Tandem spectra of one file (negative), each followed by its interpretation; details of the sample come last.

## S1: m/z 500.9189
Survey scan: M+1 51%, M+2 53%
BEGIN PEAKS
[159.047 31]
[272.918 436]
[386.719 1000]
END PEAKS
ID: Reads as inorganic or metal-containing ion. A better scan would help confirm this. Estimated probability 0.78. tR 4.9 min. CE 35.

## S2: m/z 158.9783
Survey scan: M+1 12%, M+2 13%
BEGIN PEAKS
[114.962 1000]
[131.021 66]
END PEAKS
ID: Reads as inorganic or metal-containing ion. A better scan would help confirm this. Estimated probability 0.77. tR 5.0 min. CE 35.

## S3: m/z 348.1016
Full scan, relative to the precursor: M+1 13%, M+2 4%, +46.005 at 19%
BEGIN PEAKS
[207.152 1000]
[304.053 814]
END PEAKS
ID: Tentative composition C16H18N3O4S-. A better scan would help confirm this. Some main peaks are unassigned, so the spectrum may be mixed. tR 5.0 min. CE 35.

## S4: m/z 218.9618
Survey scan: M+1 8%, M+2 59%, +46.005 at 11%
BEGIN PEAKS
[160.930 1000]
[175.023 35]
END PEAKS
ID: The ion is C8H5Cl2O3-. A better scan would help confirm this. Some main peaks are unassigned, so the spectrum may be mixed. tR 5.0 min. CE 35.

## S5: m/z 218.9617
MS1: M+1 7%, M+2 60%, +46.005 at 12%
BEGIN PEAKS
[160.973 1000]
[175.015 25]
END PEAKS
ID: Tentative composition C8H5Cl2O3-. Some main peaks are unassigned, so the spectrum may be mixed. tR 5.0 min. CE 35.

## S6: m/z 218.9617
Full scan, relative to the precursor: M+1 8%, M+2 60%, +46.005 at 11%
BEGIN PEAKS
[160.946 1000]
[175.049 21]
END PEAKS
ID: Tentative composition C8H5Cl2O3-. A better scan would help confirm this. Some main peaks are unassigned, so the spectrum may be mixed. tR 5.1 min. CE 35.

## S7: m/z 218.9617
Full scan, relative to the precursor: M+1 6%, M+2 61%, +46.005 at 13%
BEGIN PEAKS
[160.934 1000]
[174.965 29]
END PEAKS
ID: Tentative composition C8H5Cl2O3-. Some main peaks are unassigned, so the spectrum may be mixed. tR 5.1 min. CE 35.

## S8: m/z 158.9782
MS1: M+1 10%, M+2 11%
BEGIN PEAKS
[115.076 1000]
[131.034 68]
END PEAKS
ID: Reads as inorganic or metal-containing ion. A better scan would help confirm this. Estimated probability 0.78. tR 5.1 min. CE 35.

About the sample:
Listed for the study as a whole: Jatropha curcas, blank sample
MS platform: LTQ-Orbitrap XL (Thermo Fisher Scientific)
Run details: dev stage: stage 3; tissue: fruit; organism: Jatropha curcas
Dataset: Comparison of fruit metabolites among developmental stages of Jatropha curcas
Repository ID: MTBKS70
